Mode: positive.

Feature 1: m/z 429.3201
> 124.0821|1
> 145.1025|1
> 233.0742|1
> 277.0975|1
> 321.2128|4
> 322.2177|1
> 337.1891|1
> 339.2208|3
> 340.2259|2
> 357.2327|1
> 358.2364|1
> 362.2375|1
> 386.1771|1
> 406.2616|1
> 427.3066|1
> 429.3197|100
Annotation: Ion formula probably C22H46NaO6+. A better scan would help confirm this. RT 432 s.

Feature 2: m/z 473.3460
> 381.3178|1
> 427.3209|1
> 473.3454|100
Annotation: Ion formula probably C24H50NaO7+. A better scan would help confirm this. RT 429 s.

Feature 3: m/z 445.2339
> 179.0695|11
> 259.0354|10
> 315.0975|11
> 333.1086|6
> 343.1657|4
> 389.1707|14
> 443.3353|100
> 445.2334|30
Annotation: Ion formula probably C20H39NaO7P+. Some main peaks are unassigned, so the spectrum may be mixed. RT 452 s.

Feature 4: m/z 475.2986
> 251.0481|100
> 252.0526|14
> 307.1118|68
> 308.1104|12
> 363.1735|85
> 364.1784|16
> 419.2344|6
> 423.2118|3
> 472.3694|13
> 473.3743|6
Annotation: [M+H]+ of C28H43O4P; best candidate, uncertain: bis(2,4-ditert-butylphenyl) hydrogen phosphate, CC(C)(C)c1ccc(OP(=O)(O)Oc2ccc(C(C)(C)C)cc2C(C)(C)C)c(C(C)(C)C)c1. Likely class: Organic phosphoric acids and derivatives. RT 484 s.
Chance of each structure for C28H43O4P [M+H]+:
  bis(2,4-ditert-butylphenyl) hydrogen phosphate, CC(C)(C)c1ccc(OP(=O)(O)Oc2ccc(C(C)(C)C)cc2C(C)(C)C)c(C(C)(C)C)c1: 57%
  none of these: 43%
Assigned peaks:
  307.1118: C16H20O4P+ (loss of C12H24)
  363.1735: C20H28O4P+ (loss of C8H16)
  419.2344: C24H36O4P+ (loss of C4H8)

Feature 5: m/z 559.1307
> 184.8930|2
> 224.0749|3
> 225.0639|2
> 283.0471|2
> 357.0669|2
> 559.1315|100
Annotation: Reads as siloxane background ion. A better scan would help confirm this. RT 511 s.

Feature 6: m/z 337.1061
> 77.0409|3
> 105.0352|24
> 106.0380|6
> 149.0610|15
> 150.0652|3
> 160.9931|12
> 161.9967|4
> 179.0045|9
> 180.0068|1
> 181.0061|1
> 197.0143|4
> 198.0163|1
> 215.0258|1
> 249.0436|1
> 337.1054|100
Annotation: [M+Na]+ of C18H18O5, probably Diethylene glycol dibenzoate, O=C(OCCOCCOC(=O)c1ccccc1)c1ccccc1. Likely class: Benzene and substituted derivatives. RT 364 s.
Chance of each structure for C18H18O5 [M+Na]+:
  Diethylene glycol dibenzoate, O=C(OCCOCCOC(=O)c1ccccc1)c1ccccc1: 86%
  none of these: 14%
Assigned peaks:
  77.0409: C6H5+ phenyl
  105.0352: C7H5O+ benzoyl
  149.0610: C9H9O2+ (loss of C9H9NaO3)
  337.1054: C18H18NaO5+ (precursor)

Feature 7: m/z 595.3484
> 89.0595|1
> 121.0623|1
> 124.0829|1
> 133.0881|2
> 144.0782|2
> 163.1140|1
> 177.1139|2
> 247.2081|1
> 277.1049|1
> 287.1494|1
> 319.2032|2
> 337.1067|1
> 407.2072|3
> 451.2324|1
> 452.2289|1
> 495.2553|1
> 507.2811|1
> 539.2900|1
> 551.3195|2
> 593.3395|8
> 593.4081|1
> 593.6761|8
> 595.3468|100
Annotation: Neutral losses: C4H8 to 539.2900. Low-mass fragments fit 89.0595 C4H9O2+. RT 415 s.

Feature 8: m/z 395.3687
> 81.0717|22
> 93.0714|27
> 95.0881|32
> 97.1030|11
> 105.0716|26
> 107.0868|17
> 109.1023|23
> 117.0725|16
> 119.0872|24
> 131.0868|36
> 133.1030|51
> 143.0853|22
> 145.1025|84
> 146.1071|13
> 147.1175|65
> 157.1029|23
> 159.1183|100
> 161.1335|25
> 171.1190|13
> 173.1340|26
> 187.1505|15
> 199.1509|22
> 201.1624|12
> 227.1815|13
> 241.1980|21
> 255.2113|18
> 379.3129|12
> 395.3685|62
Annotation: Ion formula probably C29H47+. Likely class: Steroids and steroid derivatives. RT 557 s.
Chance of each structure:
  Ikshusterol, CCC(CCC(C)C1CCC2C3C(O)C=C4CC(O)CCC4(C)C3CCC12C)C(C)C as [M+H-2H2O]+: 19%
  Stigmast-4-ene-3,6-diol, CCC(CCC(C)C1CCC2C3CC(O)C4=CC(O)CCC4(C)C3CCC12C)C(C)C as [M+H-2H2O]+: 4%
  CCC(CCC(C)C1CCC2C3C=CC4=CC=CCC4(C)C3CCC12C)C(C)C as [M+H]+: 4%
  none of these: 73%
Assigned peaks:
  81.0717: C6H9+
  93.0714: C7H9+
  97.1030: C7H13+
  105.0716: C8H9+
  107.0868: C8H11+
  109.1023: C8H13+
  117.0725: C9H9+
  119.0872: C9H11+
  131.0868: C10H11+
  133.1030: C10H13+
  143.0853: C11H11+
  145.1025: C11H13+
  147.1175: C11H15+
  157.1029: C12H13+
  159.1183: C12H15+
  161.1335: C12H17+
  171.1190: C13H15+
  173.1340: C13H17+
  187.1505: C14H19+
  199.1509: C15H19+ (loss of C14H28)
  227.1815: C17H23+ (loss of C12H24)
  241.1980: C18H25+ (loss of C11H22)
  255.2113: C19H27+ (loss of C10H20)
  395.3685: C29H47+ (precursor)

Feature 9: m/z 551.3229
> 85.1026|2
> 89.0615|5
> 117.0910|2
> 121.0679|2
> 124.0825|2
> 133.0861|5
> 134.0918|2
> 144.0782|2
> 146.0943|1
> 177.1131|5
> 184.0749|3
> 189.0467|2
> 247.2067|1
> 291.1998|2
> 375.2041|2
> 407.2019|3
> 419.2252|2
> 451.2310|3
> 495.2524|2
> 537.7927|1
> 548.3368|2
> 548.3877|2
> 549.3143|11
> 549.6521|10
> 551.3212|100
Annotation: Low-mass fragments fit 89.0615 C4H9O2+, 85.1026 C6H13+. Often a marker: 89.0615 (polyethylene glycol unit); isomers are possible. RT 416 s.

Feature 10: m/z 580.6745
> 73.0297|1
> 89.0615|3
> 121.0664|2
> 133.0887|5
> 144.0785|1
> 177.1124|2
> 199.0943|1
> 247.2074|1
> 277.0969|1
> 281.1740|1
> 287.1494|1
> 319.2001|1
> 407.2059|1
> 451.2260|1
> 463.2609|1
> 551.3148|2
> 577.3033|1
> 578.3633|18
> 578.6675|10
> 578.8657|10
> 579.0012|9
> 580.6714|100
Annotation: Low-mass fragments fit 89.0615 C4H9O2+, 73.0297 C3H5O2+. RT 415 s.

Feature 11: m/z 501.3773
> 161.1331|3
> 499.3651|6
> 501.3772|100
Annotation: Ion formula probably C28H53O7+. This ion alone may not settle the call. RT 488 s.

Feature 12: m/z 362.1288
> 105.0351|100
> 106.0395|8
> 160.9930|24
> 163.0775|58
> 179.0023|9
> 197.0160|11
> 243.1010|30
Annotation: Not annotated. RT 409 s.

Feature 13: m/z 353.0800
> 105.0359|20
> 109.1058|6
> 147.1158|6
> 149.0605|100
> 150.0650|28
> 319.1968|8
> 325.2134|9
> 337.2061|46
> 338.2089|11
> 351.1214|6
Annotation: [M+K]+ of C18H18O5, probably Diethylene glycol dibenzoate, O=C(OCCOCCOC(=O)c1ccccc1)c1ccccc1. RT 367 s.
Chance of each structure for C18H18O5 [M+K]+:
  Diethylene glycol dibenzoate, O=C(OCCOCCOC(=O)c1ccccc1)c1ccccc1: 81%
  none of these: 19%
Assigned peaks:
  105.0359: C7H5O+ benzoyl
  149.0605: C9H9O2+

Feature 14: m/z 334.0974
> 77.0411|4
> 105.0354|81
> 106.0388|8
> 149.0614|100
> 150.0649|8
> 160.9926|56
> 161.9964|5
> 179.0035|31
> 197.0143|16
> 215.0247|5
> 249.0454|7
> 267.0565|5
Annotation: Unknown. RT 364 s.

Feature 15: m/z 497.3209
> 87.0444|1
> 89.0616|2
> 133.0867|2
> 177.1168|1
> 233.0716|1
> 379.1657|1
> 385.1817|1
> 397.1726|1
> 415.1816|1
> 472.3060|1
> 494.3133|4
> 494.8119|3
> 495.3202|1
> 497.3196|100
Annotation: Low-mass fragments fit 89.0616 C4H9O2+, 87.0444 C4H7O2+. Often a marker: 89.0616 (polyethylene glycol unit); isomers are possible. RT 431 s.

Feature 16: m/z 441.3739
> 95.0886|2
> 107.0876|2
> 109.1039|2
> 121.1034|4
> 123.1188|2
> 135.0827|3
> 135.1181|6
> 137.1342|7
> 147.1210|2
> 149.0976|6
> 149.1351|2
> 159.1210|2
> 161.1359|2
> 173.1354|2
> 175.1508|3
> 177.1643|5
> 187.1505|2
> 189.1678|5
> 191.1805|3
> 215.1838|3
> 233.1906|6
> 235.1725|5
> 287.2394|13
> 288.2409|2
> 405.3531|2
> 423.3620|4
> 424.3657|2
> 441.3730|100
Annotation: [M+H]+ of C30H48O2, probably 11-oxo-alpha-amyrin, CC1CCC2(C)CCC3(C)C(=CC(=O)C4C5(C)CCC(O)C(C)(C)C5CCC43C)C2C1C. Likely class: Prenol lipids. RT 539 s.
Chance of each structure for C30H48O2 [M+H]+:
  11-oxo-alpha-amyrin, CC1CCC2(C)CCC3(C)C(=CC(=O)C4C5(C)CCC(O)C(C)(C)C5CCC43C)C2C1C: 72%
  11-oxo-beta-amyrin, CC1(C)CCC2(C)CCC3(C)C(=CC(=O)C4C5(C)CCC(O)C(C)(C)C5CCC43C)C2C1: 16%
  none of these: 12%
Assigned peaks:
  107.0876: C8H11+
  121.1034: C9H13+
  123.1188: C9H15+
  135.0827: C9H11O+
  135.1181: C10H15+
  137.1342: C10H17+
  149.0976: C10H13O+
  149.1351: C11H17+
  173.1354: C13H17+
  175.1508: C13H19+
  177.1643: C13H21+
  187.1505: C14H19+
  191.1805: C14H23+
  233.1906: C16H25O+
  235.1725: C15H23O2+
  287.2394: C20H31O+ (loss of C10H18O)
  405.3531: C30H45+ (loss of 2 H2O)
  423.3620: C30H47O+ (loss of H2O)
  441.3730: C30H49O2+ (precursor)

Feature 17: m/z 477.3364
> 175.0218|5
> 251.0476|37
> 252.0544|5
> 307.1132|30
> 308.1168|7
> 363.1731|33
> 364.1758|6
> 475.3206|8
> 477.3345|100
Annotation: Composition C30H46NaO3+; not identified further. This ion alone may not settle the call. RT 487 s.

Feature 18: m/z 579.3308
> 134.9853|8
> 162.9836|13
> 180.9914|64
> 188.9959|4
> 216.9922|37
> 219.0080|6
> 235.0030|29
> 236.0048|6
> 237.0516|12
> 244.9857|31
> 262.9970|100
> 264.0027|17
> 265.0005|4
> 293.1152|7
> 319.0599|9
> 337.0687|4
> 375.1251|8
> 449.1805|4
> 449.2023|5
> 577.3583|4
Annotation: Likely formula C28H51O10P ([M+H]+, ion C28H52O10P+). RT 497 s.
Chance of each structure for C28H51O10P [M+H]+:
  CCCCOC(=O)CC(C(=O)OCCCC)P(=O)(OCCCC)C(CC(=O)OCCCC)C(=O)OCCCC (in silico): 18%
  none of these: 82%
Assigned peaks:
  134.9853: C3H4O4P+
  180.9914: C4H6O6P+
  188.9959: C6H6O5P+
  216.9922: C7H6O6P+
  237.0516: C8H14O6P+
  244.9857: C8H6O7P+
  293.1152: C12H22O6P+

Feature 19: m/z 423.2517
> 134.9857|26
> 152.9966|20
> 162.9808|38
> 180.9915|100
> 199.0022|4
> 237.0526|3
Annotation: [M+H]+ of C20H39O7P; best candidate, uncertain: dibutyl 2-dibutoxyphosphorylbutanedioate, CCCCOC(=O)CC(C(=O)OCCCC)P(=O)(OCCCC)OCCCC. Likely class: Organic phosphonic acids and derivatives. RT 452 s.
Chance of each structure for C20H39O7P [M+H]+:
  dibutyl 2-dibutoxyphosphorylbutanedioate, CCCCOC(=O)CC(C(=O)OCCCC)P(=O)(OCCCC)OCCCC: 64%
  none of these: 36%
Assigned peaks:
  134.9857: C3H4O4P+
  152.9966: C3H6O5P+
  162.9808: C4H4O5P+
  180.9915: C4H6O6P+

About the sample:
Source: Homo sapiens
MS platform: maXis
Preparation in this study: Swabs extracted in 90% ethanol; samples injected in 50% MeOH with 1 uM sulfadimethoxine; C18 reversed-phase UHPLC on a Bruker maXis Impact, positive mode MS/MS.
Material: vaginal swab
Method: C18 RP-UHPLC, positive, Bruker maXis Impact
Clinical group: pregnant
Treatment: before probiotic supplement
Project: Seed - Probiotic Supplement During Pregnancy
